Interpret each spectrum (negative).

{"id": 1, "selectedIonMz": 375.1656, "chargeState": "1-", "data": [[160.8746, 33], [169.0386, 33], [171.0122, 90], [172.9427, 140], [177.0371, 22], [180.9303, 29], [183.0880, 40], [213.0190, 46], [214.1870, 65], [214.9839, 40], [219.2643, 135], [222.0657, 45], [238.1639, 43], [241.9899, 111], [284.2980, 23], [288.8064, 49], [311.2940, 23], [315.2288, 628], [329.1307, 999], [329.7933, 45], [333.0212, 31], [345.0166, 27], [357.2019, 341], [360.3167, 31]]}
Best ion formula, uncertain: C17H27O9-. This scan alone may not settle the call. Much of the strong signal is not assigned to this ion. RT 29.9 min. Collision energy 35.

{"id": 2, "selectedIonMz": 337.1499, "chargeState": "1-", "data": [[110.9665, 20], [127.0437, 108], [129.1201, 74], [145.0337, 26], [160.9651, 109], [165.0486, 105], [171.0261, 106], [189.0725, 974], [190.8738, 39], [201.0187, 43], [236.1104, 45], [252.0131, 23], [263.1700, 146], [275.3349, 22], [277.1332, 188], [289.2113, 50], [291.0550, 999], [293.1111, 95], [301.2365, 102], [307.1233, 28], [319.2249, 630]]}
Best ion formula, uncertain: C14H25O9-. Much of the strong signal is not assigned to this ion. RT 30.0 min. Collision energy 35.

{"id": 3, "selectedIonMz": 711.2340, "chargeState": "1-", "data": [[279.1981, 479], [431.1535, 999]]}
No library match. Tentative formulas, best first: C42H35N2O9- (score 0.10, explains 83%). RT 30.0 min. Collision energy 35.

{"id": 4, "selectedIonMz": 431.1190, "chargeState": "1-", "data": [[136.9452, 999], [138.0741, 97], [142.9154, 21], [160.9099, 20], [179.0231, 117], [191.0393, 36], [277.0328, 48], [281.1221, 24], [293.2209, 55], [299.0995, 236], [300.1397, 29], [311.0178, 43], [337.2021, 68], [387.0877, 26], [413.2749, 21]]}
Composition C18H23O12-; not identified further. This scan alone may not settle the call. Much of the strong signal is not assigned to this ion. RT 30.1 min. Collision energy 35.

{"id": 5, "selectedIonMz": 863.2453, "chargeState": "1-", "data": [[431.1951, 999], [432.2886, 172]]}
Best ion formula, uncertain: C36H47O24-. This ion alone may not settle the call. RT 30.1 min. Collision energy 35.

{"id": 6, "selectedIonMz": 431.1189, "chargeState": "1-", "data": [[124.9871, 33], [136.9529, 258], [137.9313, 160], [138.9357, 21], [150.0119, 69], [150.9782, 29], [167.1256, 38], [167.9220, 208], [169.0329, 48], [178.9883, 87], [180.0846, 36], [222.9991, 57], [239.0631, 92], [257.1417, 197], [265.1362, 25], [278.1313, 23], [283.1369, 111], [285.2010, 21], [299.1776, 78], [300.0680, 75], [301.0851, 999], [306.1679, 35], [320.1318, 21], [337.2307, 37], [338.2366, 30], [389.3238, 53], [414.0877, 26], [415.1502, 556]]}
Composition C18H23O12-; not identified further. This scan alone may not settle the call. Much of the strong signal is not assigned to this ion. RT 30.1 min. Collision energy 35.

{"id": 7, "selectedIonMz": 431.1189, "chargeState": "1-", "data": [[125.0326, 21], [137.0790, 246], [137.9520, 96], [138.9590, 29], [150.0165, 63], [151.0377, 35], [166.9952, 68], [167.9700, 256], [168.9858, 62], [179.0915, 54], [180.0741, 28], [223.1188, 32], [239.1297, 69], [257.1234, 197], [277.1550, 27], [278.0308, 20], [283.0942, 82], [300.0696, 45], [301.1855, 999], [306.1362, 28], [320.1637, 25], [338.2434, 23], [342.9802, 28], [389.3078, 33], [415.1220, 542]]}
Composition C18H23O12-; not identified further. This scan alone may not settle the call. Much of the strong signal is not assigned to this ion. RT 30.1 min. Collision energy 35.

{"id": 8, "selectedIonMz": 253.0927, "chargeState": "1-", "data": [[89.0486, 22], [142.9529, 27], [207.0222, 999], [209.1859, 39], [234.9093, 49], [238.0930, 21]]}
Composition C9H17O8-; not identified further. This scan alone may not settle the call. Much of the strong signal is not assigned to this ion. RT 30.2 min. Collision energy 35.

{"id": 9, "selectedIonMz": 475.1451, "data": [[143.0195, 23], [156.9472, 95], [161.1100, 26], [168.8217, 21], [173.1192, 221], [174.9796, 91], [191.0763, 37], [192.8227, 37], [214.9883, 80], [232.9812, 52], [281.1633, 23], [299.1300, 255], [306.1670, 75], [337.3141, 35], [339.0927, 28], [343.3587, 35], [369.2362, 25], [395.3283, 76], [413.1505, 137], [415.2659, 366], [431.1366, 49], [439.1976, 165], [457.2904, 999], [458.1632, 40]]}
Composition C20H27O13-; not identified further. This scan alone may not settle the call. Much of the strong signal is not assigned to this ion. RT 30.2 min. Collision energy 35.

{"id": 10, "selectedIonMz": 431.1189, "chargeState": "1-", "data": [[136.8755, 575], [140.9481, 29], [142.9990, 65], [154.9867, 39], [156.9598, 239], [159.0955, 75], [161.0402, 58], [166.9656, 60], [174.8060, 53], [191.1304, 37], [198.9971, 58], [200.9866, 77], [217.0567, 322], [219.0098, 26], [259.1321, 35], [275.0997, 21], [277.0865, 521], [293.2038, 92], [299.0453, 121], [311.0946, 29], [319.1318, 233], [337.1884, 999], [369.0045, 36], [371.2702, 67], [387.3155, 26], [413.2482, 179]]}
Composition C18H23O12-; not identified further. This scan alone may not settle the call. Much of the strong signal is not assigned to this ion. RT 30.2 min. Collision energy 35.

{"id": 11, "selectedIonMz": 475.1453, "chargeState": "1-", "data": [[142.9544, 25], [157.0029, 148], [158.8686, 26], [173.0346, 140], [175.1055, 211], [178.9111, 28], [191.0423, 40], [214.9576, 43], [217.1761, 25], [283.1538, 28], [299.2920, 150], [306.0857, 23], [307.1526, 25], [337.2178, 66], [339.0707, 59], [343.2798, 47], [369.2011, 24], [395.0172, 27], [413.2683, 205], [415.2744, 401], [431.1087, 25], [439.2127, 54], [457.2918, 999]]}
Composition C20H27O13-; not identified further. This scan alone may not settle the call. Much of the strong signal is not assigned to this ion. RT 30.3 min. Collision energy 35.

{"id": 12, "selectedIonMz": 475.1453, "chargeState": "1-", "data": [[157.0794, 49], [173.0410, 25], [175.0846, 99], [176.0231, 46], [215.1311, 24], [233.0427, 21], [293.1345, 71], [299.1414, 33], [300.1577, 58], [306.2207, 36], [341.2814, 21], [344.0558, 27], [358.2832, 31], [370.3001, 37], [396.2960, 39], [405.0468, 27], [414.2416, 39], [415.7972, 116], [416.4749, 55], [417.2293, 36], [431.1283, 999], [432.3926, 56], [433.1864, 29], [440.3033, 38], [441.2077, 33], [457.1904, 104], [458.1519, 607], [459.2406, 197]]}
Composition C20H27O13-; not identified further. This scan alone may not settle the call. Much of the strong signal is not assigned to this ion. RT 30.3 min. Collision energy 35.

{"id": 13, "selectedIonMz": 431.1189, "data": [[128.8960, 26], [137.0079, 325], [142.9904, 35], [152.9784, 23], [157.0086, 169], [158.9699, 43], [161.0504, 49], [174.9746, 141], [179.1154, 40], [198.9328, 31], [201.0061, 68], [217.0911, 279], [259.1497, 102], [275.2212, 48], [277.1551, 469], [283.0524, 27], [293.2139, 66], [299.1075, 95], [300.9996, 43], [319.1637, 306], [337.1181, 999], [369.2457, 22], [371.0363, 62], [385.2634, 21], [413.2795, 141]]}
Composition C18H23O12-; not identified further. This scan alone may not settle the call. Much of the strong signal is not assigned to this ion. RT 30.3 min. Collision energy 35.

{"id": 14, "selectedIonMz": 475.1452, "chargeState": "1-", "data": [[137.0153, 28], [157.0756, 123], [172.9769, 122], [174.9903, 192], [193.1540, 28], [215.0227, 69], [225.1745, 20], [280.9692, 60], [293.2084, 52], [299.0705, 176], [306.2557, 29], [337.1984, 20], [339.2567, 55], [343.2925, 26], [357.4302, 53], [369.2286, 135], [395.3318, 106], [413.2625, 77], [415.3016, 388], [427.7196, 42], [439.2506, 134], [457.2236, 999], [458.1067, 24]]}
Composition C20H27O13-; not identified further. This scan alone may not settle the call. Much of the strong signal is not assigned to this ion. RT 30.3 min. Collision energy 35.

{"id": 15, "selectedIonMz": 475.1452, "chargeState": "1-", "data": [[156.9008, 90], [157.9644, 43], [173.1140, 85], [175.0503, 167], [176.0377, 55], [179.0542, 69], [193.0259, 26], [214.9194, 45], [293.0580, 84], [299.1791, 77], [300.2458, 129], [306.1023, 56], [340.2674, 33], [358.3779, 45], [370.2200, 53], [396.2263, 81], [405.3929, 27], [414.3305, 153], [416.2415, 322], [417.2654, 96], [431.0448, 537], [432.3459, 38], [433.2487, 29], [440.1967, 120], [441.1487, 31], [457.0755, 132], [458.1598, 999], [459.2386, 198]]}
Composition C20H27O13-; not identified further. This scan alone may not settle the call. Much of the strong signal is not assigned to this ion. RT 30.3 min. Collision energy 35.

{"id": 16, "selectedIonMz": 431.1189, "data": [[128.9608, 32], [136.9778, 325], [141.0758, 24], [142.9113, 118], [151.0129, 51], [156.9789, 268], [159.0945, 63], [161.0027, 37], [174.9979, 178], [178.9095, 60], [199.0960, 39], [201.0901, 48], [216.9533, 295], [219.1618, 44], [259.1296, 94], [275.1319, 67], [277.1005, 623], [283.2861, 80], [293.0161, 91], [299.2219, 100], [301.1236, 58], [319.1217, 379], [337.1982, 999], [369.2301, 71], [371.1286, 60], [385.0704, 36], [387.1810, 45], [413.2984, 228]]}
Composition C18H23O12-; not identified further. This scan alone may not settle the call. Much of the strong signal is not assigned to this ion. RT 30.3 min. Collision energy 35.

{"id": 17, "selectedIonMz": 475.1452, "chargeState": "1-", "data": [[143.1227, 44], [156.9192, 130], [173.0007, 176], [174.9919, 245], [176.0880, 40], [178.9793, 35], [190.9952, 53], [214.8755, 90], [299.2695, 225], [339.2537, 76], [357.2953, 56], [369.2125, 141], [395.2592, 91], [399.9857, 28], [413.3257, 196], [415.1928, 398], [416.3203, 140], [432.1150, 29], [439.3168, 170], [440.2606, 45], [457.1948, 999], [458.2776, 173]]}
Composition C20H27O13-; not identified further. This scan alone may not settle the call. Much of the strong signal is not assigned to this ion. RT 30.3 min. Collision energy 35.

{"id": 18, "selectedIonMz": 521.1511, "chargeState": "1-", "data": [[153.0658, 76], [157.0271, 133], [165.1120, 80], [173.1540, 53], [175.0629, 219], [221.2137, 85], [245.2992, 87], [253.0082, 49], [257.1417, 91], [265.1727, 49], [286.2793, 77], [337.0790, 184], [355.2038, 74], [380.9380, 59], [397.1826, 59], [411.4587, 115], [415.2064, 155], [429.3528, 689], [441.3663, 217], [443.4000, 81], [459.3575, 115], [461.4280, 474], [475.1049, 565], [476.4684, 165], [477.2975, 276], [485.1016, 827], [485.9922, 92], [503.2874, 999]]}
Best ion formula, uncertain: C21H29O15-. This ion alone may not settle the call. Much of the strong signal is not assigned to this ion. RT 30.3 min. Collision energy 35.

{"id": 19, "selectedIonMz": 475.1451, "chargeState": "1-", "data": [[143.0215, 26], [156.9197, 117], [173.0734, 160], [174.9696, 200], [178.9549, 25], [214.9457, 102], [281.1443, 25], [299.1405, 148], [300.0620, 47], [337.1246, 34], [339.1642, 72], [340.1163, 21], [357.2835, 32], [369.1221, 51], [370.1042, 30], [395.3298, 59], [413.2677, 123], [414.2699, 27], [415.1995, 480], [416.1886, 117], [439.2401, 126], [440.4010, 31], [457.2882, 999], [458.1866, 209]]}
Composition C20H27O13-; not identified further. This scan alone may not settle the call. Much of the strong signal is not assigned to this ion. RT 30.3 min. Collision energy 35.

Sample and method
Listed for the study as a whole: Petroselinum crispum, blank sample
Acquired on: LTQ-FT (Thermo Fisher Scientific)
This injection: cultivar: Paramount; tissue: shoot; treatment: cultivation shelf grown; organism: Petroselinum crispum
Dataset: LC-MS analysis of parsley
